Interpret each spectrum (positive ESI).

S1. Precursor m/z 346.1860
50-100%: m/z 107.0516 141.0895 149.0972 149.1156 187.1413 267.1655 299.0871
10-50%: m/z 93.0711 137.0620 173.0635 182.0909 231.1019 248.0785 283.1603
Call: Ion formula probably C16H28NO7+. This scan alone may not settle the call. Much of the strong signal is not assigned to this ion. Elutes at 158 s.

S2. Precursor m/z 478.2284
50-100%: m/z 115.0388 [C5H7O3+] 133.0512 137.0602 [C8H9O2+] 149.0953 [C10H13O+] 209.1173 [C12H17O3+] 259.0806 [C11H15O7+] 297.1157 [C11H21O9+ (loss of C10H15NO2)]
10-50%: m/z 150.0789 175.0752 [C11H11O2+] 233.1180 [C14H17O3+] 239.0938 296.1054 346.1636 [C19H24NO5+ (loss of C2H12O6)] 463.1648
Call: Ion formula probably C21H36NO11+. Confidence 0.85. Elutes at 159 s.

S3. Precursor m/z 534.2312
50-100%: m/z 271.0991
10-50%: m/z 121.0651 [C8H9O+] 127.0441 137.0586 [C8H9O2+] 179.0675 181.0692 [C6H13O6+] 193.0838 207.0409 213.1218 252.1495 273.1111 [C16H17O4+] 289.0781 316.1346 481.1839 [C27H29O8+ (loss of 2 H2O + NH3)]
Call: Ion formula probably C27H36NO10+. The call may need more than this one scan. Confidence 0.53. Elutes at 162 s.

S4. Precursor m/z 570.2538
50-100%: m/z 219.1017 [C13H15O3+]
10-50%: m/z 85.0308 134.0530 159.0413 168.0709 181.0503 [C9H9O4+] 194.0907 238.0741 271.0982 281.1399 [C15H21O5+] 283.0764 [C20H11O2+] 285.8593 307.1056 560.7867
Call: Ion formula C27H40NO12+; adduct and structure open. This scan alone may not settle the call. Confidence 0.97. Elutes at 169 s.

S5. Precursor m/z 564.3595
50-100%: m/z 547.3287 [C24H51O13+ (loss of NH3)] 564.3563 [precursor]
10-50%: m/z 89.0582 [C4H9O2+] 133.0853 [C6H13O3+] 167.0703 [C9H11O3+] 307.1057 549.3336
0-10%: m/z 132.0786 175.0988 323.1462 339.1460 355.1794 398.2008 548.3356
Call: Tentatively dodecaethylene glycol, OCCOCCOCCOCCOCCOCCOCCOCCOCCOCCOCCOCCO or a related isomer (C24H50O13, [M+NH4]+). Confidence 0.57. Elutes at 174 s.
Chance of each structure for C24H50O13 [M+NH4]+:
dodecaethylene glycol, OCCOCCOCCOCCOCCOCCOCCOCCOCCOCCOCCOCCO: 0.43
not listed: 0.57

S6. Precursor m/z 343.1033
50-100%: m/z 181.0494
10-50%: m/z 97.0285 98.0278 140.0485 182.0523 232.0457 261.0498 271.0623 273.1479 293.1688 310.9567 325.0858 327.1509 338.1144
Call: Ion formula probably C15H19O9+. Much of the strong signal is not assigned to this ion. Elutes at 174 s.

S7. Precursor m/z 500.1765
50-100%: m/z 181.0495 [C9H9O4+]
10-50%: m/z 182.0511 199.0584 [C9H11O5+] 325.0876 343.1026 [C15H19O9+ (loss of C7H11NO3)]
0-10%: m/z 97.9412 133.9656 155.0728 171.0608 215.1437 [C15H19O+] 263.1288 [C15H19O4+] 326.1029 343.1850 403.7339
Call: Likely formula C22H26O12 ([M+NH4]+, ion C22H30NO12+). Confidence 0.87. Elutes at 174 s.
Chance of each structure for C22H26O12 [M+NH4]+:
4-Hydroxy-2-methoxyphenol 1-O-(6-O-syringoyl)glucoside, COc1cc(O)ccc1OC1OC(COC(=O)c2cc(OC)c(O)c(OC)c2)C(O)C(O)C1O: 0.37
COc1cc(OC2OC(COC(=O)c3cc(OC)c(O)c(OC)c3)C(O)C(O)C2O)ccc1O: 0.12
COc1ccc(OC2OC(COC(=O)c3cc(OC)c(O)c(OC)c3)C(O)C(O)C2O)c(O)c1: 0.10
not listed: 0.41

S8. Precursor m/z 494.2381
50-100%: m/z 238.0981 261.1254 [C19H17O+] 279.1384 297.1504 298.1542
10-50%: m/z 124.0793 151.0150 189.0939 211.0721 237.0915 [C16H13O2+] 250.0926 [C9H16NO7+] 280.1383 [C11H22NO7+] 315.1581 [C19H23O4+ (loss of C6H13NO5)] 479.6908
Call: Ion formula probably C25H36NO9+. Confidence 0.55. Elutes at 174 s.

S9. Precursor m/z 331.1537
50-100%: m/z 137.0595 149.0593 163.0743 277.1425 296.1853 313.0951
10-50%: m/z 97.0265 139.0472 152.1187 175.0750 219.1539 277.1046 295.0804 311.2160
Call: Ion formula probably C19H23O5+. Much of the strong signal is not assigned to this ion. Elutes at 176 s.

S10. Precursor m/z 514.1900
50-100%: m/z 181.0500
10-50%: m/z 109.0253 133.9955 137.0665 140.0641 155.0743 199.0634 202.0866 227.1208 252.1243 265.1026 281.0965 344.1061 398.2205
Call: Ion formula probably C23H32NO12+. This scan alone may not settle the call. Elutes at 178 s.

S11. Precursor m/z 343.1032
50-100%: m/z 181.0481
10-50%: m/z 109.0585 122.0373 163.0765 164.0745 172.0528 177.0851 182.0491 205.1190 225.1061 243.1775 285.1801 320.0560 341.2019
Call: Ion formula probably C15H19O9+. This scan alone may not settle the call. Much of the strong signal is not assigned to this ion. Elutes at 178 s.

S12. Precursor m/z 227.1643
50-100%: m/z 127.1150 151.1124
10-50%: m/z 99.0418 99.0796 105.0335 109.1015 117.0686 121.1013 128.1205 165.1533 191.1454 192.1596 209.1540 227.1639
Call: Ion formula C13H23O3+; adduct and structure open. Elutes at 181 s.

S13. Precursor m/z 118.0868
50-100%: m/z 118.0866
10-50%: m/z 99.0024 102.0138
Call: Ion formula probably C5H12NO2+. Elutes at 181 s.

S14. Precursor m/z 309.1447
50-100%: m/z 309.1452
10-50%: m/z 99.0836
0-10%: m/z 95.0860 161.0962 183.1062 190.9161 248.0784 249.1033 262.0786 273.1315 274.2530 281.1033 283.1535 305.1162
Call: Ion formula probably C15H21N2O5+. This scan alone may not settle the call. Elutes at 186 s.

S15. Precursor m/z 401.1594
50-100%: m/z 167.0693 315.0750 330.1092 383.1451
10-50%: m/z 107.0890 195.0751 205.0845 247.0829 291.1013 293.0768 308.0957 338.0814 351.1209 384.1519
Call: Ion formula probably C22H25O7+. Much of the strong signal is not assigned to this ion. Elutes at 187 s.

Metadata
Sample origin: Homo sapiens
MS platform: maXis
Method: C18 positive ESI, maXis Q-TOF
Clinical group: healthy
Time: week 9
Material: skin swab, Arm
Treatment: personal products resumed
Study: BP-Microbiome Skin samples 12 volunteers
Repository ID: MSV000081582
